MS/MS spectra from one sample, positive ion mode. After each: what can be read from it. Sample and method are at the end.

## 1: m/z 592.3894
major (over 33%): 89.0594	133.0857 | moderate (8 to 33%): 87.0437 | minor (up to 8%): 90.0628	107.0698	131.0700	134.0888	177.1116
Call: C26H58NO13+; most likely C26H54O13 as [M+NH4]+. No structure assigned. Likely class: Organooxygen compounds. Estimated probability 0.76. RT = 6.7 min.
Candidates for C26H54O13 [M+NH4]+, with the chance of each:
- 0.43 CCOCCOCCOCCOCCOCCOCCOCCOCCOCCOCCOCCOCCO
- 0.05 OCCOCCOCCOCCOCCOCCCCOCCOCCOCCOCCOCCOCCO
- 0.52 not listed

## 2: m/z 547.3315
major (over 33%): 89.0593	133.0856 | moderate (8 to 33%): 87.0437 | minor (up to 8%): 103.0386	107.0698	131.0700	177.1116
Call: [M+H]+ of C24H50O13, probably dodecaethylene glycol, OCCOCCOCCOCCOCCOCCOCCOCCOCCOCCOCCOCCO. Likely class: Organooxygen compounds. Estimated probability 0.84. RT = 6.8 min.
Candidates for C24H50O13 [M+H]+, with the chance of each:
- 0.84 dodecaethylene glycol, OCCOCCOCCOCCOCCOCCOCCOCCOCCOCCOCCOCCO
- 0.16 not listed

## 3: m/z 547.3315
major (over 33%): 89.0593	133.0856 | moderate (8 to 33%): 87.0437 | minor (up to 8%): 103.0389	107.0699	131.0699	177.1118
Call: [M+H]+ of C24H50O13, probably dodecaethylene glycol, OCCOCCOCCOCCOCCOCCOCCOCCOCCOCCOCCOCCO. Likely class: Organooxygen compounds. Estimated probability 0.84. RT = 6.8 min.
Candidates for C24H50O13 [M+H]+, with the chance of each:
- 0.84 dodecaethylene glycol, OCCOCCOCCOCCOCCOCCOCCOCCOCCOCCOCCOCCO
- 0.16 not listed

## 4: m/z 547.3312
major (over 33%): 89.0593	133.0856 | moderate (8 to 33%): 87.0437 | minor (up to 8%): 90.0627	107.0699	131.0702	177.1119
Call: [M+H]+ of C24H50O13, probably dodecaethylene glycol, OCCOCCOCCOCCOCCOCCOCCOCCOCCOCCOCCOCCO. Likely class: Organooxygen compounds. Estimated probability 0.84. RT = 6.9 min.
Candidates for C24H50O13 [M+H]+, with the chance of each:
- 0.84 dodecaethylene glycol, OCCOCCOCCOCCOCCOCCOCCOCCOCCOCCOCCOCCO
- 0.16 not listed

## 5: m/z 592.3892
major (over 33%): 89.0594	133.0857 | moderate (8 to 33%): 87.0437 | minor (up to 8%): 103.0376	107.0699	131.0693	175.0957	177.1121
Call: C26H58NO13+; most likely C26H54O13 as [M+NH4]+. No structure assigned. Likely class: Organooxygen compounds. Estimated probability 0.75. RT = 6.9 min.
Candidates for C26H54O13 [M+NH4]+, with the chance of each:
- 0.43 CCOCCOCCOCCOCCOCCOCCOCCOCCOCCOCCOCCOCCO
- 0.05 OCCOCCOCCOCCOCCOCCCCOCCOCCOCCOCCOCCOCCO
- 0.52 not listed

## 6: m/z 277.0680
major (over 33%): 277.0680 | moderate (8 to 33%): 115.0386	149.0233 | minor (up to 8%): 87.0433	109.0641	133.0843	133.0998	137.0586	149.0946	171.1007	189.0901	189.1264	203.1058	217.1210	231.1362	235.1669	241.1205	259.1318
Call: The ion is C12H14NaO6+. Another ion of the same compound would help confirm this. RT = 6.9 min

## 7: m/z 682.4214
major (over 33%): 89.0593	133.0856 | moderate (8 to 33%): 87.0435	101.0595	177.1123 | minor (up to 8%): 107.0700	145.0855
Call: C29H64NO16+; most likely C29H60O16 as [M+NH4]+. No structure assigned. Estimated probability 0.79. RT = 7.0 min.
Candidates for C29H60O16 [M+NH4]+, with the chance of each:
- 0.09 OCCOCCOCCOCCOCCOCCOCCOCC(O)COCCOCCOCCOCCOCCOCCO (in silico)
- 0.05 COC(O)COCCOCCOCCOCCOCCOCCOCCOCCOCCOCCOCCOCCOCCO
- 0.03 OCCOCCOCCOCCOCCOCCOCC(O)CC(O)COCCOCCOCCOCCOCCOCCO (in silico)
- 0.83 not listed

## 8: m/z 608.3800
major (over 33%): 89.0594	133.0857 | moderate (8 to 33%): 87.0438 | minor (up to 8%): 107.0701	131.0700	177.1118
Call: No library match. Ranked ion formulas (unconfirmed): C33H54NO9+, score 0.14. By mass alone: 133.0857 C6H13O3+, 107.0701 C4H11O3+, 89.0594 C4H9O2+, 87.0438 C4H7O2+. Possible markers: 133.0857 (polyethylene glycol unit), 89.0594 (polyethylene glycol unit). RT = 7.1 min

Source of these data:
Source given for the study: environmental samples
Acquired on: Q Exactive
Preparation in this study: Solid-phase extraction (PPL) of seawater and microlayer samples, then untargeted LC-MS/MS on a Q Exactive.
Extract: solid-phase extraction (PPL)
Material: filter
Setting: seaspray mesocosm
Project: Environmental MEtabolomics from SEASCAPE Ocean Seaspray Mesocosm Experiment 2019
